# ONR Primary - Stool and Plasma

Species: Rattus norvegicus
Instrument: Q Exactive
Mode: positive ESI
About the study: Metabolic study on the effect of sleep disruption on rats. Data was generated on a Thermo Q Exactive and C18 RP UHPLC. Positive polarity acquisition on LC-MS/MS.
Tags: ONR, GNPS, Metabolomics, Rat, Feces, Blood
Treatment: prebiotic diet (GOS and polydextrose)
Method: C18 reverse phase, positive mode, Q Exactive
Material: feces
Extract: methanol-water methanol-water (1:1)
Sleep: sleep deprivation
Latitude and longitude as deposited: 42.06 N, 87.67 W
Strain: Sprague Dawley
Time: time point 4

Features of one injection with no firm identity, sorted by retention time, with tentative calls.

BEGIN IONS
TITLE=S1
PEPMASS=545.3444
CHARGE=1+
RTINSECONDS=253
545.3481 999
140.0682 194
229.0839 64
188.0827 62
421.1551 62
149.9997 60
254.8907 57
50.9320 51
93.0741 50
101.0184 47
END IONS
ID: Ion formula C30H50NaO7+; adduct and structure open. A better scan would help confirm this.

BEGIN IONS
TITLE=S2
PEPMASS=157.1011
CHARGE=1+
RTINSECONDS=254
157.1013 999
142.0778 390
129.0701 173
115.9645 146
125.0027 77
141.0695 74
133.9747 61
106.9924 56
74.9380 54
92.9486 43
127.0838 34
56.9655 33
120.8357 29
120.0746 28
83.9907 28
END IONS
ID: Ion formula C12H13+; adduct and structure open. A better scan would help confirm this.
Fragment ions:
- m/z 129.0701 C10H9+ (loss of C2H4)
- m/z 141.0695 C11H9+ (loss of CH4)
- m/z 142.0778 C11H10+•
- m/z 157.1013 C12H13+ (precursor)

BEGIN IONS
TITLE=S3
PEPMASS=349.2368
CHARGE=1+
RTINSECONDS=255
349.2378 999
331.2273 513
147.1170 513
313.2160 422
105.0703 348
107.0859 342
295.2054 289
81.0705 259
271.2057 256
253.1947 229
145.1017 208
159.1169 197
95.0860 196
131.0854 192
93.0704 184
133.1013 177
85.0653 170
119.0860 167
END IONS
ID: Tentatively Alfadolone, CC12CC(=O)C3C(CCC4CC(O)CCC43C)C1CCC2C(=O)CO or a related isomer (C21H32O4, [M+H]+).
Fragment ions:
- m/z 81.0705 C6H9+
- m/z 85.0653 C5H9O+
- m/z 93.0704 C7H9+
- m/z 95.0860 C7H11+
- m/z 105.0703 C8H9+
- m/z 107.0859 C8H11+
- m/z 119.0860 C9H11+
- m/z 131.0854 C10H11+
- m/z 133.1013 C10H13+
- m/z 145.1017 C11H13+
- m/z 147.1170 C11H15+
- m/z 159.1169 C12H15+
- m/z 253.1947 C19H25+ (loss of C2H8O4)
- m/z 271.2057 C19H27O+ (loss of C2H6O3)
- m/z 295.2054 C21H27O+ (loss of 3 H2O)
- m/z 313.2160 C21H29O2+ (loss of 2 H2O)
- m/z 331.2273 C21H31O3+ (loss of H2O)
- m/z 349.2378 C21H33O4+ (precursor)
Chance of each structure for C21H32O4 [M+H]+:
- Alfadolone, CC12CC(=O)C3C(CCC4CC(O)CCC43C)C1CCC2C(=O)CO 0.23
- CC(=O)C1(O)CCC2C3CCC4CC(O)CCC4(C)C3C(=O)CC21C 0.20
- CC(=O)C1CCC2C3CCC4CC(O)C(O)CC4(C)C3C(=O)CC12C 0.07
- none of these 0.50

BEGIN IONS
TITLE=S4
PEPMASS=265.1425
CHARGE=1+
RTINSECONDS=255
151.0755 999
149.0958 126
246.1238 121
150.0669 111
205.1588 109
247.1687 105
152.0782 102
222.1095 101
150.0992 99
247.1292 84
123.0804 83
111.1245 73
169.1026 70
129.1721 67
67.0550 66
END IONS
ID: Tentatively Gamma-CEHC, Cc1c(O)cc2c(c1C)OC(C)(CCC(=O)O)CC2 or a related isomer (C15H20O4, [M+H]+). A better scan would help confirm this.
Fragment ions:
- m/z 67.0550 C5H7+
- m/z 123.0804 C8H11O+
- m/z 149.0958 C10H13O+
- m/z 150.0669 C9H10O2+•
- m/z 151.0755 C9H11O2+
Chance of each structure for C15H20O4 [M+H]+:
- Gamma-CEHC, Cc1c(O)cc2c(c1C)OC(C)(CCC(=O)O)CC2 0.48
- Cc1cc2c(c(C)c1O)CC(CC(=O)O)C(C)(C)O2 0.04
- Cc1cc2c(c(C)c1O)CCC(C)(CCC(=O)O)O2 0.03
- Cc1cc(O)c(C)c2c1OC(C)(CCC(=O)O)CC2 0.03
- none of these 0.42

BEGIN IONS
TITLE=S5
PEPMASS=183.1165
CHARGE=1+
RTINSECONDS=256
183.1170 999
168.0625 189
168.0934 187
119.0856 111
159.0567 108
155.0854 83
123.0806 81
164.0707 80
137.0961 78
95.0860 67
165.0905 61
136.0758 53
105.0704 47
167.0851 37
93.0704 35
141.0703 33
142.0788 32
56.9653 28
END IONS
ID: Best ion formula, uncertain: C14H15+. Possibly formed in the source.

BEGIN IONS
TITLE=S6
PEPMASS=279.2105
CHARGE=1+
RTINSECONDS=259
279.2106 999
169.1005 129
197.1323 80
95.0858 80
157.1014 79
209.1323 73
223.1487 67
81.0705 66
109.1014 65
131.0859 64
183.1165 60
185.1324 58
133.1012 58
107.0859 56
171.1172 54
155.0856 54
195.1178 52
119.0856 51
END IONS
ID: Ion formula C21H27+; adduct and structure open. A better scan would help confirm this.
Fragment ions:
- m/z 81.0705 C6H9+
- m/z 95.0858 C7H11+
- m/z 107.0859 C8H11+
- m/z 109.1014 C8H13+
- m/z 119.0856 C9H11+
- m/z 131.0859 C10H11+
- m/z 133.1012 C10H13+
- m/z 155.0856 C12H11+
- m/z 157.1014 C12H13+
- m/z 171.1172 C13H15+
- m/z 183.1165 C14H15+ (loss of C7H12)
- m/z 185.1324 C14H17+ (loss of C7H10)
- m/z 195.1178 C15H15+ (loss of C6H12)
- m/z 197.1323 C15H17+ (loss of C6H10)
- m/z 209.1323 C16H17+ (loss of C5H10)
- m/z 223.1487 C17H19+ (loss of C4H8)
- m/z 279.2106 C21H27+ (precursor)
Chance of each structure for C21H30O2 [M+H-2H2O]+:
- progesterone, CC(=O)C1CCC2C3CCC4=CC(=O)CCC4(C)C3CCC12C 0.18
- C=CC1C=C2CC(O)CCC2(C)C2CCC3(C)C(=O)CCC3C12 0.08
- none of these 0.74

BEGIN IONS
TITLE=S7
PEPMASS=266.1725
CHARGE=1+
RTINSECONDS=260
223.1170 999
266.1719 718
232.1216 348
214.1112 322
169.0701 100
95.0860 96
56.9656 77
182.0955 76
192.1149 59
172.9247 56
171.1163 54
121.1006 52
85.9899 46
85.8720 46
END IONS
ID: Ion formula C13H25NNaO3+; adduct and structure open. Another ion of the same compound would help confirm this.

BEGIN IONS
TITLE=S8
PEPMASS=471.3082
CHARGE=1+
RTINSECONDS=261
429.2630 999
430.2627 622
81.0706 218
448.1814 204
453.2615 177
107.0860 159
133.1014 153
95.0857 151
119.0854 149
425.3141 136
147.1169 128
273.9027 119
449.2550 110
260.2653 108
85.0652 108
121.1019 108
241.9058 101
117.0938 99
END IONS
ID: Neutral losses: C3H6 to 429.2630. Fragments with one fitting formula: 147.1169 C11H15+, 133.1014 C10H13+, 121.1019 C9H13+, 119.0854 C9H11+, 107.0860 C8H11+, 95.0857 C7H11+, 85.0652 C5H9O+. No confident formula. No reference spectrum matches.

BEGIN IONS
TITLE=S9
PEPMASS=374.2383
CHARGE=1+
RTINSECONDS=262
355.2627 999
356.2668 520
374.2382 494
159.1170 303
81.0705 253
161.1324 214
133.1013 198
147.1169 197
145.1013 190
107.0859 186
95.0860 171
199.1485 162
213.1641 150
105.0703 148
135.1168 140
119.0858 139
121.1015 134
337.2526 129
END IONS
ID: Fragments with one fitting formula: 161.1324 C12H17+, 159.1170 C12H15+, 147.1169 C11H15+, 145.1013 C11H13+, 135.1168 C10H15+, 133.1013 C10H13+, 121.1015 C9H13+, 119.0858 C9H11+, 107.0859 C8H11+, 105.0703 C8H9+, 95.0860 C7H11+, 81.0705 C6H9+. No confident formula. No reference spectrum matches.

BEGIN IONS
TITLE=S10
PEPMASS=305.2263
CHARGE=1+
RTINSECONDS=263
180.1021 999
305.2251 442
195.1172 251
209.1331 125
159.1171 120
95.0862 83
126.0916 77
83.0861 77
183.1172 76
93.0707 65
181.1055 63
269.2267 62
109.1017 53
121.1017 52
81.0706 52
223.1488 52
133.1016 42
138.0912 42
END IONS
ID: Best ion formula, uncertain: C23H29+. Another ion of the same compound would help confirm this.

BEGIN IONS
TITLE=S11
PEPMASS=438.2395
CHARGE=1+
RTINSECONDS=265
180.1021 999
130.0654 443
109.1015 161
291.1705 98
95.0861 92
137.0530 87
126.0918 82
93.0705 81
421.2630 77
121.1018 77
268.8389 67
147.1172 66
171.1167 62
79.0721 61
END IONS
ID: Best ion formula, uncertain: C25H32N3O4+.
Fragment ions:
- m/z 93.0705 C7H9+
- m/z 95.0861 C7H11+
- m/z 109.1015 C8H13+
- m/z 121.1018 C9H13+
- m/z 126.0918 C7H12NO+
- m/z 130.0654 C9H8N+
- m/z 147.1172 C11H15+
- m/z 171.1167 C13H15+
- m/z 180.1021 C10H14NO2+
- m/z 291.1705 C16H23N2O3+

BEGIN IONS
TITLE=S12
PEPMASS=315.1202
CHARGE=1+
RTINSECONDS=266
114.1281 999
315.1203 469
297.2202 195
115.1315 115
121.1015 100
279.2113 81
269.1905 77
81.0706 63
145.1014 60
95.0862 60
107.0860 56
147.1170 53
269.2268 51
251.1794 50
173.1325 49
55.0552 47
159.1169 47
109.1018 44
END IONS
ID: Best ion formula, uncertain: C16H20NaO5+. Another ion of the same compound would help confirm this. Much of the strong signal is not assigned to this ion.

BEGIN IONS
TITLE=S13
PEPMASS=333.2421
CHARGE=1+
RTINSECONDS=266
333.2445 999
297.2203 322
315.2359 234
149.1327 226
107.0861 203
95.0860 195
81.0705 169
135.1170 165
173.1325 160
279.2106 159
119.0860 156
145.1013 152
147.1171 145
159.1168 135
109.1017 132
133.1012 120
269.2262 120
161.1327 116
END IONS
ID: C21H33O3+; most likely C21H32O3 as [M+H]+. No structure assigned. Likely class: Steroids and steroid derivatives.
Fragment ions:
- m/z 81.0705 C6H9+
- m/z 95.0860 C7H11+
- m/z 107.0861 C8H11+
- m/z 109.1017 C8H13+
- m/z 119.0860 C9H11+
- m/z 133.1012 C10H13+
- m/z 135.1170 C10H15+
- m/z 145.1013 C11H13+
- m/z 147.1171 C11H15+
- m/z 149.1327 C11H17+
- m/z 159.1168 C12H15+
- m/z 161.1327 C12H17+
- m/z 173.1325 C13H17+
- m/z 269.2262 C20H29+ (loss of CH2O2 + H2O)
- m/z 279.2106 C21H27+ (loss of 3 H2O)
- m/z 333.2445 C21H33O3+ (precursor)
Chance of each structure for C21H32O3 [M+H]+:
- Alfaxalone, CC(=O)C1CCC2C3CCC4CC(O)CCC4(C)C3C(=O)CC12C 0.42
- CC12CCC(O)CC1CCC1C2=CCC2(C)C(C(=O)CO)CCC12 0.15
- CC(=O)C12OC1CC1C3CCC4CC(O)CCC4(C)C3CCC12C 0.04
- CC12CC3OC3CC1CCC1C2CCC2(C)C(C(=O)CO)CCC12 0.03
- none of these 0.36

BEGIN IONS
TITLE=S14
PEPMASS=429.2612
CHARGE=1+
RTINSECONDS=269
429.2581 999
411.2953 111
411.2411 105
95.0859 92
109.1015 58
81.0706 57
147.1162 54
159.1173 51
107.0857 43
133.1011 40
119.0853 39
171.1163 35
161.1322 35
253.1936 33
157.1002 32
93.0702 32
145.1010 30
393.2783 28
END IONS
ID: Fragments with one fitting formula: 159.1173 C12H15+, 145.1010 C11H13+, 133.1011 C10H13+, 119.0853 C9H11+, 109.1015 C8H13+, 107.0857 C8H11+, 95.0859 C7H11+, 93.0702 C7H9+. No confident formula. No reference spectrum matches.

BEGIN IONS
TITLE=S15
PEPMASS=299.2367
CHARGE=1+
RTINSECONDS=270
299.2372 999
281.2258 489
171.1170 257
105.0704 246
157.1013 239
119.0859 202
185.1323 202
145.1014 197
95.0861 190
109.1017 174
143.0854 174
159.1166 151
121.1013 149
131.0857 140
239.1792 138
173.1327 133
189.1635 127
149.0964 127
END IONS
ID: Ion formula C21H31O+; adduct and structure open.
Fragment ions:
- m/z 95.0861 C7H11+
- m/z 105.0704 C8H9+
- m/z 109.1017 C8H13+
- m/z 119.0859 C9H11+
- m/z 121.1013 C9H13+
- m/z 131.0857 C10H11+
- m/z 143.0854 C11H11+
- m/z 145.1014 C11H13+
- m/z 149.0964 C10H13O+
- m/z 157.1013 C12H13+
- m/z 159.1166 C12H15+
- m/z 171.1170 C13H15+
- m/z 173.1327 C13H17+
- m/z 185.1323 C14H17+
- m/z 189.1635 C14H21+
- m/z 239.1792 C18H23+ (loss of C3H8O)
- m/z 299.2372 C21H31O+ (precursor)

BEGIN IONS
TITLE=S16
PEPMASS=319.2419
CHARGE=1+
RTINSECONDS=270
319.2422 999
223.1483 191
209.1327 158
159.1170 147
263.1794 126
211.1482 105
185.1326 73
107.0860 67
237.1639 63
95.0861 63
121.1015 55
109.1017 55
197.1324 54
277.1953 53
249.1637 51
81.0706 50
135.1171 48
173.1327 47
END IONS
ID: Best ion formula, uncertain: C24H31+.
Fragment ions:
- m/z 81.0706 C6H9+
- m/z 95.0861 C7H11+
- m/z 107.0860 C8H11+
- m/z 109.1017 C8H13+
- m/z 121.1015 C9H13+
- m/z 135.1171 C10H15+
- m/z 159.1170 C12H15+
- m/z 173.1327 C13H17+
- m/z 185.1326 C14H17+
- m/z 197.1324 C15H17+
- m/z 209.1327 C16H17+
- m/z 211.1482 C16H19+
- m/z 223.1483 C17H19+ (loss of C7H12)
- m/z 237.1639 C18H21+ (loss of C6H10)
- m/z 249.1637 C19H21+ (loss of C5H10)
- m/z 263.1794 C20H23+ (loss of C4H8)
- m/z 277.1953 C21H25+ (loss of C3H6)
- m/z 319.2422 C24H31+ (precursor)

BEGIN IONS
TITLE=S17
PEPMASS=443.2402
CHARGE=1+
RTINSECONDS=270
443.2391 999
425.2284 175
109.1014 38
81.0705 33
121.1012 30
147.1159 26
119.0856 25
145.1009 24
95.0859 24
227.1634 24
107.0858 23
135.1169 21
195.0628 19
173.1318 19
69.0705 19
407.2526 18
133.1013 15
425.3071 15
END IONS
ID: C24H36NaO6+; most likely C24H36O6 as [M+Na]+. No structure assigned.

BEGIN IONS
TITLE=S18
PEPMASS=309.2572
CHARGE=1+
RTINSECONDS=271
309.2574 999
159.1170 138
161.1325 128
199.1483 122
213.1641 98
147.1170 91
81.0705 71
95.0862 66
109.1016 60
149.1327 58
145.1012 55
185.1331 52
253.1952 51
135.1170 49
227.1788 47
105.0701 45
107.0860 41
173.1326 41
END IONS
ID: Neutral losses: C4H8 to 253.1952. Candidate ion formulas, none certain: C23H33+ (score 0.83, explains 96%). Assuming C23H33+: main product ions: 253.1952 C19H25+, 213.1641 C16H21+, 199.1483 C15H19+, 185.1331 C14H17+, 173.1326 C13H17+, 161.1325 C12H17+, 159.1170 C12H15+, 149.1327 C11H17+, 147.1170 C11H15+, 145.1012 C11H13+, 135.1170 C10H15+, 109.1016 C8H13+, 107.0860 C8H11+, 105.0701 C8H9+, 95.0862 C7H11+, 81.0705 C6H9+. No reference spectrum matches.

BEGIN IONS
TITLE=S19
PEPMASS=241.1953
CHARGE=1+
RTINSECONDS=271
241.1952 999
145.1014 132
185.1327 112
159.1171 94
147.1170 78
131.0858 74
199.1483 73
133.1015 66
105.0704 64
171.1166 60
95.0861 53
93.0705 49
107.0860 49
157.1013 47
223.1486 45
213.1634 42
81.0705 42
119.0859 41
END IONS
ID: C18H25+; most likely C18H28O2 as [M+H-2H2O]+. No structure assigned.
Fragment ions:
- m/z 81.0705 C6H9+
- m/z 93.0705 C7H9+
- m/z 95.0861 C7H11+
- m/z 105.0704 C8H9+
- m/z 107.0860 C8H11+
- m/z 119.0859 C9H11+
- m/z 131.0858 C10H11+
- m/z 133.1015 C10H13+
- m/z 145.1014 C11H13+ (loss of C7H12)
- m/z 147.1170 C11H15+ (loss of C7H10)
- m/z 157.1013 C12H13+ (loss of C6H12)
- m/z 159.1171 C12H15+ (loss of C6H10)
- m/z 171.1166 C13H15+ (loss of C5H10)
- m/z 185.1327 C14H17+ (loss of C4H8)
- m/z 199.1483 C15H19+ (loss of C3H6)
- m/z 213.1634 C16H21+ (loss of C2H4)
- m/z 241.1952 C18H25+ (precursor)
Chance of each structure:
- 19 norandrosterone, CC12CCC3C4CCC(O)CC4CCC3C1CCC2=O as [M+H-2H2O]+ 0.21
- CC1=C2CCC3C4=C(CCC3C2CC1)CC(O)CC4 as [M+H-H2O]+ 0.08
- CC12CCC3C4=C(CCCC4)CCC3C1CCC2=O as [M+H-H2O]+ 0.03
- none of these 0.68

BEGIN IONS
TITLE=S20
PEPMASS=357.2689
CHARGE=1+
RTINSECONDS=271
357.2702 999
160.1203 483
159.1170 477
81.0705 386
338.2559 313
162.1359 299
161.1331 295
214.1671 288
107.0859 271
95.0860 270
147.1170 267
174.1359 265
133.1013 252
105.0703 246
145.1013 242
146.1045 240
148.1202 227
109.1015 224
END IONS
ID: Fragments with one fitting formula: 147.1170 C11H15+, 145.1013 C11H13+, 133.1013 C10H13+, 109.1015 C8H13+, 107.0859 C8H11+, 105.0703 C8H9+, 95.0860 C7H11+, 81.0705 C6H9+. No confident formula. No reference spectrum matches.

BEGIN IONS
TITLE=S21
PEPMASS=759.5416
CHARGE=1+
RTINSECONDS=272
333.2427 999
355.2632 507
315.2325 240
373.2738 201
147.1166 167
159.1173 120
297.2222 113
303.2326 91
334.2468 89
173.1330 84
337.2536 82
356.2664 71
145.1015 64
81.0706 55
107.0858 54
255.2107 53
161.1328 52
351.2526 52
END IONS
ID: Fragments with one fitting formula: 173.1330 C13H17+, 161.1328 C12H17+, 159.1173 C12H15+, 145.1015 C11H13+, 107.0858 C8H11+. No confident formula. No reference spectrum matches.

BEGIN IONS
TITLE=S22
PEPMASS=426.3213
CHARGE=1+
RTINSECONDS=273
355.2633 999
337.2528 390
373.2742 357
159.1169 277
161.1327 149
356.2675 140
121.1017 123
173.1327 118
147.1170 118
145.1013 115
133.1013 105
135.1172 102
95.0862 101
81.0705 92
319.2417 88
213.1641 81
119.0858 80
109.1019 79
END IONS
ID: [M+NH4]+ of C24H40O5, probably Muricholic acid, CC(CCC(=O)O)C1CCC2C3C(O)C(O)C4CC(O)CCC4(C)C3CCC12C. Likely class: Steroids and steroid derivatives.
Fragment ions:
- m/z 81.0705 C6H9+
- m/z 95.0862 C7H11+
- m/z 109.1019 C8H13+
- m/z 119.0858 C9H11+
- m/z 121.1017 C9H13+
- m/z 133.1013 C10H13+
- m/z 135.1172 C10H15+
- m/z 145.1013 C11H13+
- m/z 147.1170 C11H15+
- m/z 159.1169 C12H15+
- m/z 161.1327 C12H17+
- m/z 173.1327 C13H17+
- m/z 213.1641 C16H21+
- m/z 337.2528 C24H33O+ (loss of H11NO4)
- m/z 355.2633 C24H35O2+ (loss of H9NO3)
- m/z 373.2742 C24H37O3+ (loss of 2 H2O + NH3)
Chance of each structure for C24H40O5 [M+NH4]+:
- Muricholic acid, CC(CCC(=O)O)C1CCC2C3C(O)C(O)C4CC(O)CCC4(C)C3CCC12C 0.73
- CC(CCC(=O)O)C1CCC2C3C(O)CC4CC(O)CCC4(C)C3C(O)CC12C 0.05
- none of these 0.22

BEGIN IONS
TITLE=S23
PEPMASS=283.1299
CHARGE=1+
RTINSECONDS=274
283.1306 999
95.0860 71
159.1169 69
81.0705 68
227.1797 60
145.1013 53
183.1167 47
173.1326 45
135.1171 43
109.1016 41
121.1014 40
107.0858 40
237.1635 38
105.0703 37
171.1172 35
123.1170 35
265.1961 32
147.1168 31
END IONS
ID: Best ion formula, uncertain: C16H20NaO3+. Another ion of the same compound would help confirm this.
Fragment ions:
- m/z 81.0705 C6H9+
- m/z 95.0860 C7H11+
- m/z 105.0703 C8H9+
- m/z 107.0858 C8H11+
- m/z 109.1016 C8H13+
- m/z 121.1014 C9H13+
- m/z 123.1170 C9H15+
- m/z 135.1171 C10H15+
- m/z 145.1013 C11H13+
- m/z 147.1168 C11H15+
- m/z 159.1169 C12H15+
- m/z 171.1172 C13H15+
- m/z 173.1326 C13H17+
- m/z 183.1167 C14H15+
- m/z 283.1306 C16H20NaO3+ (precursor)

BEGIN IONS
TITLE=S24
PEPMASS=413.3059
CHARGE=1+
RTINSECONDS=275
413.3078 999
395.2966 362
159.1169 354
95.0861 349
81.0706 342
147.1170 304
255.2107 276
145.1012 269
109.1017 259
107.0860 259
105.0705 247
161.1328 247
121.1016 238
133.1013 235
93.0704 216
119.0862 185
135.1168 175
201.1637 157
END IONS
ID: Ion formula C27H41O3+; adduct and structure open. Likely class: Steroids and steroid derivatives.
Fragment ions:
- m/z 81.0706 C6H9+
- m/z 93.0704 C7H9+
- m/z 95.0861 C7H11+
- m/z 105.0705 C8H9+
- m/z 107.0860 C8H11+
- m/z 109.1017 C8H13+
- m/z 119.0862 C9H11+
- m/z 121.1016 C9H13+
- m/z 133.1013 C10H13+
- m/z 135.1168 C10H15+
- m/z 145.1012 C11H13+
- m/z 147.1170 C11H15+
- m/z 159.1169 C12H15+
- m/z 161.1328 C12H17+
- m/z 201.1637 C15H21+
- m/z 255.2107 C19H27+
- m/z 413.3078 C27H41O3+ (precursor)

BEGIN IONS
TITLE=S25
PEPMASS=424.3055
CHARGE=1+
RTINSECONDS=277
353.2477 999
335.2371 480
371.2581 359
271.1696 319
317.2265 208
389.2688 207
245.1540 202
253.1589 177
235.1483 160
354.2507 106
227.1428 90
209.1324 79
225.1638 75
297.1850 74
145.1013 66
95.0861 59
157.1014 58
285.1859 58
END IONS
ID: Tentatively 7-Ketodeoxycholic acid, CC(CCC(=O)O)C1CCC2C3C(=O)CC4CC(O)CCC4(C)C3CC(O)C12C (C24H38O5, [M+NH4]+). Likely class: Steroids and steroid derivatives.
Fragment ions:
- m/z 95.0861 C7H11+
- m/z 145.1013 C11H13+
- m/z 157.1014 C12H13+
- m/z 209.1324 C16H17+
- m/z 225.1638 C17H21+
- m/z 227.1428 C16H19O+
- m/z 335.2371 C24H31O+ (loss of H11NO4)
- m/z 353.2477 C24H33O2+ (loss of H9NO3)
- m/z 371.2581 C24H35O3+ (loss of 2 H2O + NH3)
- m/z 389.2688 C24H37O4+ (loss of H2O + NH3)
Chance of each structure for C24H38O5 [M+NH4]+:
- 7-Ketodeoxycholic acid, CC(CCC(=O)O)C1CCC2C3C(=O)CC4CC(O)CCC4(C)C3CC(O)C12C 0.67
- none of these 0.33
